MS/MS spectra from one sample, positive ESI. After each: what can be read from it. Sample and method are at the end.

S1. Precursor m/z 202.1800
Dominant (above 30% of base peak): m/z 102.0912 [C5H12NO+ (C6H12O lost)]
Intermediate (5-30%): m/z 84.0452 [C4H6NO+ (C7H18O lost)]; 84.0801 [C5H10N+ (C6H14O2 lost)]; 85.0662; 96.0445; 96.0804 [C6H10N+ (C5H14O2 lost)]; 102.0555 [C4H8NO2+ (C7H16 lost)]; 112.0755; 116.0716 [C5H10NO2+ (C6H14 lost)]; 120.9533; 123.1166 [C9H15+ (C2H9NO2 lost)]; 128.0695; 136.9298; 138.9644; 142.0848; 148.9622; 156.0661; 156.0999; 174.9849; 178.9692; 190.9625; 202.1812 [C11H24NO2+ precursor]
-> Best ion formula, uncertain: C11H24NO2+. RT = 19 s.
Chance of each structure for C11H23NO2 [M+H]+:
- 4-Hydroxy-1-(2-hydroxyethyl)-2,2,6,6-tetramethylpiperidine, CC1(C)CC(O)CC(C)(C)N1CCO, p=20%
- something else, p=80%

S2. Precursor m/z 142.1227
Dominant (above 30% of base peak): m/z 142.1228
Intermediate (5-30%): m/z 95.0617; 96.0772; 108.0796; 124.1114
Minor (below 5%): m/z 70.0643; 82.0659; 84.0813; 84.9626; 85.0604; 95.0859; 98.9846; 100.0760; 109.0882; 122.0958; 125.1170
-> Composition C8H16NO+; not identified further. This scan alone may not settle the call. RT = 20 s

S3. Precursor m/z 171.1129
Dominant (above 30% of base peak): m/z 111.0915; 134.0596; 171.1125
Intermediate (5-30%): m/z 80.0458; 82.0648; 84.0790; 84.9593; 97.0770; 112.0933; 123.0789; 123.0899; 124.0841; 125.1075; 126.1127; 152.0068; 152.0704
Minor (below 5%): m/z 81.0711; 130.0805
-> Composition C8H15N2O2+; not identified further. This scan alone may not settle the call. RT = 21 s

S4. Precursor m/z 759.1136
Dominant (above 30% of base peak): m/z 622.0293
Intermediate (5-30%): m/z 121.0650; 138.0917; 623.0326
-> Fragments with one fitting formula: 138.0917 C8H12NO+, 121.0650 C8H9O+. RT = 29 s

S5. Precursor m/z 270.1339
Dominant (above 30% of base peak): m/z 121.0648 [C8H9O+ (C5H11NO4 lost)]; 152.0577
Intermediate (5-30%): m/z 91.0539 [C7H7+ (C6H13NO5 lost)]; 93.0703 [C7H9+ (C6H11NO5 lost)]; 99.0444 [C5H7O2+ (C8H13NO3 lost)]; 103.0543 [C8H7+ (C5H13NO5 lost)]; 122.0703; 131.0017; 147.0785; 150.0912 [C9H12NO+ (C4H8O4 lost)]; 151.0559; 153.0424; 162.0909 [C10H12NO+ (C3H8O4 lost)]; 192.1006; 252.1223 [C13H18NO4+ (H2O lost)]; 253.1288
Minor (below 5%): m/z 109.0643 [C7H9O+ (C6H11NO4 lost)]; 137.0190; 144.0619; 148.0789; 226.0667
-> Best ion formula, uncertain: C13H20NO5+. This scan alone may not settle the call. RT = 29 s

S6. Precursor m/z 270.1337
Dominant (above 30% of base peak): m/z 121.0657 [C8H9O+ (C5H11NO4 lost)]; 252.1220 [C13H18NO4+ (H2O lost)]
Intermediate (5-30%): m/z 84.0459; 93.0688; 103.0544 [C8H7+ (C5H13NO5 lost)]; 122.0683; 123.0802 [C8H11O+ (C5H9NO4 lost)]; 137.0591 [C8H9O2+ (C5H11NO3 lost)]; 144.0652 [C6H10NO3+ (C7H10O2 lost)]; 145.0652 [C10H9O+ (C3H11NO4 lost)]; 150.0556 [C8H8NO2+ (C5H12O3 lost)]; 150.0928; 152.0580; 153.0435; 154.9418; 162.0907 [C10H12NO+ (C3H8O4 lost)]; 253.1273
Minor (below 5%): m/z 123.0441; 136.0585; 149.0613; 174.0929; 207.0213
-> Best ion formula, uncertain: C13H20NO5+. This scan alone may not settle the call. RT = 30 s

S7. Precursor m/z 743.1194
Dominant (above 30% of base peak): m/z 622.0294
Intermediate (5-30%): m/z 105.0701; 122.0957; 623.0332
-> Fragments with one fitting formula: 122.0957 C8H12N+, 105.0701 C8H9+. RT = 48 s

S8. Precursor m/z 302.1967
Dominant (above 30% of base peak): m/z 102.0915 [C5H12NO+]
Intermediate (5-30%): m/z 81.0722; 84.0817 [C5H10N+]; 123.1167 [C9H15+ (C6H13NO5 lost)]; 128.1059; 302.1976 [C15H28NO5+ precursor]
Minor (below 5%): m/z 166.9983
-> [M+H]+ of C15H27NO5; best candidate, uncertain: CC1(C)CC(OC(=O)CCC(=O)O)CC(C)(C)N1CCO. RT = 56 s.
Chance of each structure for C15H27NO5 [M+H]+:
- CC1(C)CC(OC(=O)CCC(=O)O)CC(C)(C)N1CCO, p=65%
- CC1(C)CC(O)CC(C)(C)N1CCOC(=O)CCC(=O)O, p=5%
- CCON1C(C)(C)CC(OC(=O)CCC(=O)O)CC1(C)C, p=4%
- CC(O)N1C(C)(C)CC(OC(=O)CCC(=O)O)CC1(C)C, p=3%
- something else, p=23%

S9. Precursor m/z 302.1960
Dominant (above 30% of base peak): m/z 102.0914 [C5H12NO+]; 123.1172 [C9H15+ (C6H13NO5 lost)]
Intermediate (5-30%): m/z 81.0708 [C6H9+]; 84.0814 [C5H10N+]; 103.0939; 128.1061; 302.1970 [C15H28NO5+ precursor]
-> [M+H]+ of C15H27NO5; best candidate, uncertain: CC1(C)CC(OC(=O)CCC(=O)O)CC(C)(C)N1CCO. RT = 66 s.
Chance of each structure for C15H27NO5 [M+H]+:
- CC1(C)CC(OC(=O)CCC(=O)O)CC(C)(C)N1CCO, p=66%
- CC1(C)CC(O)CC(C)(C)N1CCOC(=O)CCC(=O)O, p=5%
- CCON1C(C)(C)CC(OC(=O)CCC(=O)O)CC1(C)C, p=4%
- CC(O)N1C(C)(C)CC(OC(=O)CCC(=O)O)CC1(C)C, p=3%
- something else, p=22%

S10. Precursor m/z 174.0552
Dominant (above 30% of base peak): m/z 128.0494 [C9H6N+ (CH2O2 lost)]; 146.0601 [C9H8NO+ (CO lost)]
Intermediate (5-30%): m/z 129.0509; 147.0627
-> [M+H]+ of C10H7NO2; best candidate, uncertain: 2-quinolinecarboxylic acid, O=C(O)c1ccc2ccccc2n1. RT = 89 s.
Chance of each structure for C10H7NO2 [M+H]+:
- 2-quinolinecarboxylic acid, O=C(O)c1ccc2ccccc2n1, p=64%
- something else, p=36%

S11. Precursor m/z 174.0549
Dominant (above 30% of base peak): m/z 128.0498 [C9H6N+ (CH2O2 lost)]; 146.0599 [C9H8NO+ (CO lost)]
Intermediate (5-30%): m/z 129.0523; 147.0629
-> [M+H]+ of C10H7NO2; best candidate, uncertain: 2-quinolinecarboxylic acid, O=C(O)c1ccc2ccccc2n1. RT = 94 s.
Chance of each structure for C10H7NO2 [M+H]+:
- 2-quinolinecarboxylic acid, O=C(O)c1ccc2ccccc2n1, p=64%
- something else, p=36%

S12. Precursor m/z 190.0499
Dominant (above 30% of base peak): m/z 144.0441 [C9H6NO+ (CH2O2 lost)]; 162.0559 [C9H8NO2+ (CO lost)]
Intermediate (5-30%): m/z 84.9596; 116.0488 [C8H6N+ (C2H2O3 lost)]; 163.0584
Minor (below 5%): m/z 89.0378 [C7H5+ (C3H3NO3 lost)]; 145.0496
-> [M+H]+ of C10H7NO3; a weak lead is Kynurenic acid, O=C(O)c1cc(=O)c2ccccc2[nH]1 or something close to it. Class: Quinolines and derivatives. RT = 99 s.
Chance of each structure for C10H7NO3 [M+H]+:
- Kynurenic acid, O=C(O)c1cc(=O)c2ccccc2[nH]1, p=46%
- 8-hydroxy-2-quinolinecarboxylic acid, O=C(O)c1ccc2cccc(O)c2n1, p=5%
- something else, p=49%

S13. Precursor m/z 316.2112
Dominant (above 30% of base peak): m/z 102.0919 [C5H12NO+]
Intermediate (5-30%): m/z 81.0726; 86.1014; 123.1196; 128.1098; 149.0580; 159.1126; 182.0843; 194.0684; 283.0928; 316.2089 [C16H30NO5+ precursor]
Minor (below 5%): m/z 103.0959
-> Ion C16H30NO5+, likely [M+H]+ of C16H29NO5; structure open. This scan alone may not settle the call. RT = 157 s.
Chance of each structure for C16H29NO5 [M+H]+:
- COC(=O)CCC(=O)OCCN1C(C)(C)CC(O)CC1(C)C, p=15%
- COC(=O)CCC(=O)OC1CC(C)(C)N(CCO)C(C)(C)C1 (in silico), p=4%
- something else, p=81%

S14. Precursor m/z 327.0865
Dominant (above 30% of base peak): m/z 263.0712 [C17H11O3+ (CH2O2 + H2O lost)]
Intermediate (5-30%): m/z 123.0426; 147.0447 [C9H7O2+ (C9H8O4 lost)]; 173.0582; 211.0757 [C14H11O2+ (C4H4O4 lost)]; 219.0764; 226.0984; 235.0756 [C16H11O2+ (C2H4O4 lost)]; 241.0553; 253.0846; 264.0756; 270.1709; 279.0741; 281.0815 [C17H13O4+ (CH2O2 lost)]; 309.0727
Minor (below 5%): m/z 133.1035; 137.0274; 157.0998; 193.0532; 195.0822; 291.0699; 308.2209
-> Composition C18H15O6+; not identified further. This scan alone may not settle the call. RT = 183 s

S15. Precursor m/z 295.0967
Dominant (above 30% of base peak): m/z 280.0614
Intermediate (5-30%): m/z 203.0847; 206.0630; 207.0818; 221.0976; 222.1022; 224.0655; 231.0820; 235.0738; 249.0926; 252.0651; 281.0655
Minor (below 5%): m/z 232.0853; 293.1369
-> Composition C18H15O4+; not identified further. This scan alone may not settle the call. Much of the strong signal is not assigned to this ion. RT = 221 s

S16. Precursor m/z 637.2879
Dominant (above 30% of base peak): m/z 327.1326 [C18H19N2O4+]; 343.1653 [C19H23N2O4+]; 344.1735 [C19H24N2O4+•]
Intermediate (5-30%): m/z 140.0710 [C7H10NO2+]; 142.0872 [C7H12NO2+]; 148.0767 [C9H10NO+]; 208.0965 [C11H14NO3+]; 271.1438 [C16H19N2O2+]; 279.1191 [C10H19N2O7+]; 287.1407 [C16H19N2O3+]; 288.1473 [C16H20N2O3+•]; 289.1535 [C16H21N2O3+]; 303.1348 [C16H19N2O4+]; 304.1373; 328.1377; 329.1502 [C18H21N2O4+]; 345.1763; 469.2584; 470.2625; 494.1975 [C31H28NO5+ (C2H13N3O4 lost)]; 512.2384 [C27H34N3O7+ (C6H7NO2 lost)]; 513.2416 [C31H33N2O5+ (C2H8N2O4 lost)]
-> Ion C33H41N4O9+, likely [M+H]+ of C33H40N4O9; structure open. This scan alone may not settle the call. RT = 231 s

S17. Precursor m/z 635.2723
Dominant (above 30% of base peak): m/z 287.1395 [C16H19N2O3+]; 305.1491 [C16H21N2O4+]
Intermediate (5-30%): m/z 140.0718; 148.0770; 245.1291 [C14H17N2O2+]; 286.1293 [C13H20NO6+]; 288.1432; 303.1329 [C16H19N2O4+]; 306.1533; 321.1429; 327.1340 [C18H19N2O4+]; 343.1662 [C19H23N2O4+]; 344.1743 [C19H24N2O4+•]; 468.2170 [C30H30NO4+ (C3H9N3O5 lost)]; 476.1794
Minor (below 5%): m/z 208.0965 [C11H14NO3+]; 257.1289 [C15H17N2O2+]; 261.1230 [C14H17N2O3+]; 304.1369; 368.1342 [C17H22NO8+]; 433.1956; 494.1885
-> Ion C33H39N4O9+, likely [M+H]+ of C33H38N4O9; structure open. RT = 234 s

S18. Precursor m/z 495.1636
Dominant (above 30% of base peak): m/z 423.1247 [C27H19O5+ (H8O4 lost)]; 424.1249
Intermediate (5-30%): m/z 251.0704 [C16H11O3+]; 353.1184 [C24H17O3+ (C3H10O6 lost)]; 367.1356; 371.1278 [C24H19O4+ (C3H8O5 lost)]; 387.1071 [C20H19O8+ (C7H8O lost)]; 395.1267 [C26H19O4+ (CH8O5 lost)]; 405.1172 [C20H21O9+ (C7H6 lost)]; 413.1395 [C26H21O5+ (CH6O4 lost)]; 414.1409; 425.1339; 441.1350 [C27H21O6+ (3 H2O lost)]; 442.1434; 459.1382
Minor (below 5%): m/z 252.0837; 271.1008; 381.1075; 423.0344; 493.2840; 493.3157
-> Best ion formula, uncertain: C27H27O9+. RT = 234 s

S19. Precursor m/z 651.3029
Dominant (above 30% of base peak): m/z 327.1361 [C18H19N2O4+]; 482.2287 [C26H32N3O6+ (C8H11NO3 lost)]
Intermediate (5-30%): m/z 140.0696 [C5H8N4O+•]; 208.0951; 287.1418 [C19H17N3+•]; 289.1524; 303.1373 [C21H19O2+]; 313.1156 [C12H17N4O6+]; 328.1328 [C22H18NO2+]; 341.1503 [C19H21N2O4+]; 342.1591 [C22H20N3O+]; 367.1281 [C20H19N2O5+]; 368.1241 [C19H18N3O5+]; 434.2111 [C27H30O5+•]; 435.2066; 461.1938 [C23H29N2O8+ (C11H14N2O lost)]; 466.1968 [C25H28N3O6+ (C9H15NO3 lost)]; 483.2321; 484.2379; 508.2089 [C27H30N3O7+ (C7H13NO2 lost)]; 509.2196 [C29H33O8+ (C5H10N4O lost)]; 575.2863 [C32H39N4O6+ (C2H4O3 lost)]
-> Ion C34H43N4O9+, likely [M+H]+ of C34H42N4O9; structure open. RT = 234 s

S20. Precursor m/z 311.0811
Dominant (above 30% of base peak): m/z 108.0447 [C6H6NO+]; 156.0116 [C6H6NO2S+ from *S(=O)(=O)c1ccc(N)cc1]; 156.0769 [C6H10N3O2+ from *Nc1cc(OC)nc(OC)n1]
Intermediate (5-30%): m/z 92.0499 [C6H6N+ from *c1ccc(N)cc1]; 154.0612 [C6H8N3O2+ from *Nc1cc(OC)nc(OC)n1]; 155.0689; 157.0800; 173.0580; 218.0235 [C6H8N3O4S+ from *S(=O)(=O)Nc1cc(OC)nc(OC)n1]; 245.1034 [C12H13N4O2+ (H2O2S lost)]; 311.0809 [C12H15N4O4S+ precursor]
Minor (below 5%): m/z 127.0499 [C5H7N2O2+ (C7H8N2O2S lost)]; 141.0538; 230.0804
-> [M+H]+ of C12H14N4O4S, probably Sulfadimethoxine, COc1cc(NS(=O)(=O)c2ccc(N)cc2)nc(OC)n1. RT = 237 s.
Chance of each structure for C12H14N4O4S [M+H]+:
- Sulfadimethoxine, COc1cc(NS(=O)(=O)c2ccc(N)cc2)nc(OC)n1, p=79%
- sulphamoprine, COc1cc(OC)nc(NS(=O)(=O)c2ccc(N)cc2)n1, p=9%
- Sulfadoxine, COc1ncnc(NS(=O)(=O)c2ccc(N)cc2)c1OC, p=5%
- something else, p=7%

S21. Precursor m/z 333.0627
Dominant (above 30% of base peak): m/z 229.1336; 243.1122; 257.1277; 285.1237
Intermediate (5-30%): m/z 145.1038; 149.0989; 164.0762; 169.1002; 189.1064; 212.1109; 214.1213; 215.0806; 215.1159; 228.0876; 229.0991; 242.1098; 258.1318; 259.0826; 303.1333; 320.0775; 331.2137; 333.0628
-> Composition C12H14N4NaO4S+; not identified further. This ion alone may not settle the call. Much of the strong signal is not assigned to this ion. RT = 237 s

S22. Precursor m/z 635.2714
Dominant (above 30% of base peak): m/z 287.1385 [C16H19N2O3+]; 305.1492 [C16H21N2O4+]; 327.1321
Intermediate (5-30%): m/z 140.0671; 208.0952; 261.1237 [C14H17N2O3+]; 263.1320 [C18H17NO+•]; 277.0941 [C12H13N4O4+]; 288.1381 [C20H18NO+]; 295.1146 [C10H19N2O8+]; 303.1299 [C11H19N4O6+]; 306.1545; 325.1119; 328.1400 [C15H22NO7+]; 329.1538 [C23H21O2+]; 333.0627; 386.2045; 452.2138 [C32H26N3+ (CH13NO9 lost)]; 453.2183; 466.1979 [C25H28N3O6+ (C8H11NO3 lost)]; 468.2124 [C25H30N3O6+ (C8H9NO3 lost)]; 469.2207
-> Best ion formula, uncertain: C33H39N4O9+. RT = 240 s

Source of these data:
Sample origin: Ceratotherium simum simum
Instrument: maXis
Preparation in this study: Fecal extracts from a standard methanol extraction; C18 reversed-phase UHPLC with positive-mode LC-MS/MS on a Bruker maXis Impact.
Study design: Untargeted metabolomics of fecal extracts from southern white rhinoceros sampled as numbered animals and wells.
Sample metadata: extract: methanol; material: feces; method: C18 RP-UHPLC, positive mode, Bruker maXis Impact
Title: SD Zoo - TheWilds - Maxis
